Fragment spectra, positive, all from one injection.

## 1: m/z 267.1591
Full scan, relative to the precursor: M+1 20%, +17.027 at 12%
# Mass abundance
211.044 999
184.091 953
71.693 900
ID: The ion is C15H23O4+. This scan alone may not settle the call. Much of the strong signal is not assigned to this ion. It comes off at 0.3 min. Energy setting: 30.

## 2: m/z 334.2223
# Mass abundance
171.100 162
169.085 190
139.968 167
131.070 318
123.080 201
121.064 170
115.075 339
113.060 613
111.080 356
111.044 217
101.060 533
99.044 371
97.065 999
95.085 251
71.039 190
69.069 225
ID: Tentative composition C16H32NO6+. Confidence 0.76. The spectrum may be mixed. It comes off at 0.3 min. Energy setting: 30.
Peak assignments: 69.069 C5H9+ | 95.085 C7H11+ | 97.065 C6H9O+ | 99.044 C5H7O2+ | 101.060 C5H9O2+ | 111.044 C6H7O2+ | 111.080 C7H11O+ | 113.060 C6H9O2+ | 115.075 C6H11O2+ | 121.064 C8H9O+ | 123.080 C8H11O+ | 131.070 C6H11O3+ | 169.085 C9H13O3+ (loss of C7H19NO3) | 171.100 C9H15O3+ (loss of C7H17NO3)
Structure candidates for C16H28O6 [M+NH4]+, most likely first: 17% CCCCOC1C(C2COC(C)(C)O2)OC2OC(C)(C)OC21 | 83% not listed

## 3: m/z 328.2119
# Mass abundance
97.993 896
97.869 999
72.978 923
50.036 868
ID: Tentative composition C17H30NO5+. Another ion of the same compound would help confirm this. Much of the strong signal is not assigned to this ion. The spectrum may be mixed. It comes off at 0.3 min. Energy setting: 30.

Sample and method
Species: Caenorhabditis elegans
Acquired on: Thermo Orbitrap ID-X Tribrid
Medium: NGM plates with OP50, 51 mM NaCl
Material: whole worms (day 1 adults)
Time: day 1 adult
Method: positive mode lipidomics, C18
Genotype: wild type
Sample: sample source: C.Elegans tissue
Title: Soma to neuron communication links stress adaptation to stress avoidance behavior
